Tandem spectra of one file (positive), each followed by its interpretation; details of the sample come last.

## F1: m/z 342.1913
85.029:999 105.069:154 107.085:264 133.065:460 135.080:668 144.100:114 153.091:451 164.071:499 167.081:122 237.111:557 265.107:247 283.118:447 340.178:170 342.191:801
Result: Losses from the precursor: C3H9N to 283.118. Ion formula probably C17H28NO6+. (p = 0.53). RT = 2.8 min

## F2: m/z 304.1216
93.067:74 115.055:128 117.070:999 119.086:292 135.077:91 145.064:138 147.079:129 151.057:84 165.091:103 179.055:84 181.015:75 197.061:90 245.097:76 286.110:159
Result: Losses from the precursor: H2O to 286.110. Fragments with one fitting formula: 117.070 C9H9+. Ranked ion formulas (unconfirmed): C16H19ClN3O+ (score 0.10, explains 39%). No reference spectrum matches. RT = 2.2 min

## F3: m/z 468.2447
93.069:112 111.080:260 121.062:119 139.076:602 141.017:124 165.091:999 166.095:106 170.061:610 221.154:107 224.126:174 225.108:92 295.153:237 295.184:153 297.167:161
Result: Ion formula probably C20H38NO11+. This ion alone may not settle the call. (p = 0.65). RT = 3.4 min

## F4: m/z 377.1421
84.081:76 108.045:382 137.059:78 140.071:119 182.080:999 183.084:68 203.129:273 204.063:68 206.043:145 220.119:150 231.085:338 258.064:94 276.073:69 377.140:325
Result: Fragments with one fitting formula: 108.045 C6H6NO+, 84.081 C5H10N+. No confident formula. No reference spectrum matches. RT = 0.7 min

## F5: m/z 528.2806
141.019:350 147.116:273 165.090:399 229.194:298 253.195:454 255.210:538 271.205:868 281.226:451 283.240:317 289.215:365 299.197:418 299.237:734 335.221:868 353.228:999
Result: The ion is C26H42NO10+. (p = 0.98). RT = 4.5 min

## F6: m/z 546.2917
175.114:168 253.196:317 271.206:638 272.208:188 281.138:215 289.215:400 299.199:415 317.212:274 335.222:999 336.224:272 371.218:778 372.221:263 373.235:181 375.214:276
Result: The ion is C26H44NO11+. RT = 3.9 min

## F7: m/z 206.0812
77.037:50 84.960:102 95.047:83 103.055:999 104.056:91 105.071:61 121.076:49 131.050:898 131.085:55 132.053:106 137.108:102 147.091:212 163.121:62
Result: Losses from the precursor: C2H5NO2 to 131.050. Ion formula probably C11H12NO3+. The call may need more than this one scan. (p = 0.76). RT = 3.4 min

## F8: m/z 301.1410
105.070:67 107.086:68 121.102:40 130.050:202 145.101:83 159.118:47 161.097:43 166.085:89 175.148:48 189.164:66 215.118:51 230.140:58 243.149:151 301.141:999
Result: Fragments: 189.164 C14H21+, 175.148 C13H19+, 145.101 C11H13+, 107.086 C8H11+, 105.070 C8H9+. Ion formula probably C16H22NaO4+. RT = 4.8 min

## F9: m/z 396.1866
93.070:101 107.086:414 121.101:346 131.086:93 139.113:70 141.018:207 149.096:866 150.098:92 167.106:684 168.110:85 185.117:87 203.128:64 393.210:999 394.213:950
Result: Assigned ions: 167.106 C10H15O2+, 149.096 C10H13O+, 107.086 C8H11+. Ion C16H30NO10+, likely [M+NH4]+ of C16H26O10; structure open. (p = 0.92). RT = 2.8 min

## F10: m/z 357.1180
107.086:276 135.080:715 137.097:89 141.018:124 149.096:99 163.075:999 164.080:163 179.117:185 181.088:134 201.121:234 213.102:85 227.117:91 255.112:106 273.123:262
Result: Ion C16H21O9+, likely [M+H]+ of C16H20O9; structure open. (p = 0.73). RT = 3.2 min

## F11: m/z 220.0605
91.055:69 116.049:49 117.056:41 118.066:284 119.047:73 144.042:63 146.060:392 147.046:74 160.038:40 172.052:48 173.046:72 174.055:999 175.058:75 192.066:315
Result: Losses from the precursor: CO to 192.066, CH2O2 to 174.055, C2H2O3 to 146.060. Ranked ion formulas (unconfirmed): C11H10NO4+ (score 0.91, explains 41%). Top candidate: [M+H]+ of C11H9NO4. Under C11H10NO4+: fragment formulas: 192.066 C10H10NO3+, 174.055 C10H8NO2+, 146.060 C9H8NO+, 118.066 C8H8N+. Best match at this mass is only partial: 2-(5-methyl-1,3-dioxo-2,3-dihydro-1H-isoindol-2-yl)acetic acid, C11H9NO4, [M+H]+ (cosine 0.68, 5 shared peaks). RT = 2.7 min

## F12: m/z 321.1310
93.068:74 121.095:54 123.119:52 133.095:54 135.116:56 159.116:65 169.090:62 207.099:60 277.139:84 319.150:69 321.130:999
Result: Losses from the precursor: CO2 to 277.139. Ion formula probably C15H22NaO6+. RT = 4.4 min

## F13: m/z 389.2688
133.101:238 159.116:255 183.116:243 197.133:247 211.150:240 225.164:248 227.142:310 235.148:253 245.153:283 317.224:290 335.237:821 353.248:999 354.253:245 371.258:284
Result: Losses from the precursor: H2O to 371.258, 2 H2O to 353.248, 3 H2O to 335.237. Fragment formulas: 371.258 C24H35O3+, 353.248 C24H33O2+, 335.237 C24H31O+, 245.153 C16H21O2+. [M+H-H2O]+ of C24H38O5, probably 7-Ketodeoxycholic acid, CC(CCC(=O)O)C1CCC2C3C(=O)CC4CC(O)CCC4(C)C3CC(O)C12C. (p = 0.74). RT = 4.9 min.
Ranked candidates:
  7-Ketodeoxycholic acid, CC(CCC(=O)O)C1CCC2C3C(=O)CC4CC(O)CCC4(C)C3CC(O)C12C as [M+H-H2O]+, p=74%
  9(11),(5beta)-Cholenic acid-3alpha-ol-12-one, CC(CCC(=O)O)C1CCC2C3CCC4CC(O)CCC4(C)C3=CC(=O)C12C as [M+H]+, p=4%
  something else, p=22%

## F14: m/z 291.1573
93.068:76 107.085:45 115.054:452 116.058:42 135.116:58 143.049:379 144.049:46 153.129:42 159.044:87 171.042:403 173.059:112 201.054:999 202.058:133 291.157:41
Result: Fragments with one fitting formula: 143.049 C10H7O+, 115.054 C9H7+. No confident formula. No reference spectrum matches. RT = 4.2 min

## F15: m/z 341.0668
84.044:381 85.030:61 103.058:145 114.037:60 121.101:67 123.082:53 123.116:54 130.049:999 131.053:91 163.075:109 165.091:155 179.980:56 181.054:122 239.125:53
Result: Assigned ions: 165.091 C10H13O2+, 163.075 C10H11O2+, 130.049 C5H8NO3+, 121.101 C9H13+, 103.058 C5H11S+, 84.044 C4H6NO+. Tentatively Thujan-3-ol, CC(=O)NC(CSC(S)=NCCCC[S+](C)[O-])C(=O)O (C11H20N2O4S3, [M+H]+). (p = 0.57). RT = 3.1 min.
Ranked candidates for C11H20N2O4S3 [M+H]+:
  Thujan-3-ol, CC(=O)NC(CSC(S)=NCCCC[S+](C)[O-])C(=O)O, p=57%
  something else, p=43%

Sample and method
Sample origin: Homo sapiens
MS platform: maXis
Method: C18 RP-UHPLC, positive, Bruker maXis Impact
Clinical group: pregnant
Material: urine
Treatment: before probiotic supplement
Dataset: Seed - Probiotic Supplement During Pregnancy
